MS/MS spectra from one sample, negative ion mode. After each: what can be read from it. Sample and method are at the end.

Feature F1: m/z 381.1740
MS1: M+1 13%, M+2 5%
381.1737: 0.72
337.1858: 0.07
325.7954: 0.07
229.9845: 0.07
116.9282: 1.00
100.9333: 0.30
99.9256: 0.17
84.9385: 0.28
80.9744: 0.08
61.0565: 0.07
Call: Reads as chromium adduct ion (CrC18H33O5-). Estimated probability 0.50. Retention time: 11.3 min. CE 35.

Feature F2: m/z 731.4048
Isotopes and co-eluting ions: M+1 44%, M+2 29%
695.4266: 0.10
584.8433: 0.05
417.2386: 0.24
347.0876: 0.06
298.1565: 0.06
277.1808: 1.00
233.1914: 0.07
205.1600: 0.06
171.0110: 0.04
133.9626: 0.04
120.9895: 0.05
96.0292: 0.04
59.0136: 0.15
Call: [M+Cl]- of C40H60N2O8; probably Antioxidant 697, CC(C)(C)c1cc(CCC(=O)OCCNC(=O)C(=O)NCCOC(=O)CCc2cc(C(C)(C)C)c(O)c(C(C)(C)C)c2)cc(C(C)(C)C)c1O or a near isomer. Likely class: Carboxylic acids and derivatives. Estimated probability 0.81. Retention time: 11.3 min. CE 35.
Peak formulas, by exact mass: 695.4266 C40H59N2O8-; 417.2386 C23H33N2O5-; 347.0876 C16H15N2O7-; 298.1565 C16H25ClNO2-; 277.1808 C17H25O3-; 233.1914 C16H25O-; 205.1600 C14H21O-; 96.0292 CH6NO4-; 59.0136 C2H3O2-
Candidates for C40H60N2O8 [M+Cl]-, with the chance of each: 48% Antioxidant 697, CC(C)(C)c1cc(CCC(=O)OCCNC(=O)C(=O)NCCOC(=O)CCc2cc(C(C)(C)C)c(O)c(C(C)(C)C)c2)cc(C(C)(C)C)c1O; 5% CC(C)(C)c1cc(CCC(=O)OCCN(CCOC(=O)CCc2cc(C(C)(C)C)c(O)c(C(C)(C)C)c2)C(=O)C(N)=O)cc(C(C)(C)C)c1O; 4% CC(C)(C)c1cc(CCC(=O)OCCNC(=O)NC(=O)CCOC(=O)CCc2cc(C(C)(C)C)c(O)c(C(C)(C)C)c2)cc(C(C)(C)C)c1O; 4% CC(NC(=O)C(=O)NC(C)OC(=O)CCc1cc(C(C)(C)C)c(O)c(C(C)(C)C)c1)OC(=O)CCc1cc(C(C)(C)C)c(O)c(C(C)(C)C)c1; 3% CC(C)(C)c1cc(O)cc(C(C)(C)C)c1CCC(=O)OCCNC(=O)C(=O)NCCOC(=O)CCc1c(C(C)(C)C)cc(O)cc1C(C)(C)C; 36% other

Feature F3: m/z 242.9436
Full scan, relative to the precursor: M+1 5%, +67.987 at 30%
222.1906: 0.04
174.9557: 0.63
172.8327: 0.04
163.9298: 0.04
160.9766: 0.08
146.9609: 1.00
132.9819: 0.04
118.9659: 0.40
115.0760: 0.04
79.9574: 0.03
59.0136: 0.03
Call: Likely inorganic or metal-containing ion. A better scan would help confirm this. Estimated probability 0.78. Retention time: 10.3 min. CE 35.

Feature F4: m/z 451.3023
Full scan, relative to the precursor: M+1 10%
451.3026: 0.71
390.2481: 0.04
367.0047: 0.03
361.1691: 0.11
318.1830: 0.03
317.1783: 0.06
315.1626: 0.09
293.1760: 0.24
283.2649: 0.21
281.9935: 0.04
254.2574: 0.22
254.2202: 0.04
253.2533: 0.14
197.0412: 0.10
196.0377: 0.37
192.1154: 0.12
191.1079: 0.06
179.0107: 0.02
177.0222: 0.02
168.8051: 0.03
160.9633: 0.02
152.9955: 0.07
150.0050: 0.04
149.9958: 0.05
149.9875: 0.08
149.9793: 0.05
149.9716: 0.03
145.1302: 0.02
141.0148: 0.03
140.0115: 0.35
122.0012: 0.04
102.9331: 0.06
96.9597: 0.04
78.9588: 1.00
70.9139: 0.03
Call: The ion is C22H45NO6P-. The selected precursor is its M+1 isotope peak. Estimated probability 0.97. Retention time: 9.9 min. CE 35.

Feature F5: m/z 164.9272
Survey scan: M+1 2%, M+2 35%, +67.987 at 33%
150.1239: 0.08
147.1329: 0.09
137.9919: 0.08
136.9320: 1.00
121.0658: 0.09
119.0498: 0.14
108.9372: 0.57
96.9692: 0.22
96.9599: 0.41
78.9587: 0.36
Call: Likely inorganic or metal-containing ion. Estimated probability 0.80. Retention time: 12.0 min. CE 35.

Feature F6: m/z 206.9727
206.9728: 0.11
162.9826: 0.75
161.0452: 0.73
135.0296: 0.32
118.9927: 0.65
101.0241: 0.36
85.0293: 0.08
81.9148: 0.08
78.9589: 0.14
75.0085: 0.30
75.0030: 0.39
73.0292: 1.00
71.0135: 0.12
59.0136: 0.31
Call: Mass differences fit CO2 to 162.9826. No formula scored well. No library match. The spectrum may be mixed. Retention time: 12.3 min. CE 35.

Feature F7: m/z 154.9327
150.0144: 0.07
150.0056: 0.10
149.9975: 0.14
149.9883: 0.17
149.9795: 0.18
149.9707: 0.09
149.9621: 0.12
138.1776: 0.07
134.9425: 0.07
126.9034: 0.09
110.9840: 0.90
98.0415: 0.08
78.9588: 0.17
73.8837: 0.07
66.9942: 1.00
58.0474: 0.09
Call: Likely inorganic or metal-containing ion. Estimated probability 0.80. The spectrum may be mixed. Retention time: 12.1 min. CE 35.

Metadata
Organism or sample type: Homo sapiens
Instrument: Thermo Fusion Tribrid Orbitrap
Clinical group: ulcerative colitis
Material: colon biopsy
Treatment: before FMT-AID
This injection: sample source: Biopsy; chromatography: Reversed phase; ACQUITY UPLC CSH C18 (100 x 1 mm, 1.7 um); factor: Pre-FMT
Study: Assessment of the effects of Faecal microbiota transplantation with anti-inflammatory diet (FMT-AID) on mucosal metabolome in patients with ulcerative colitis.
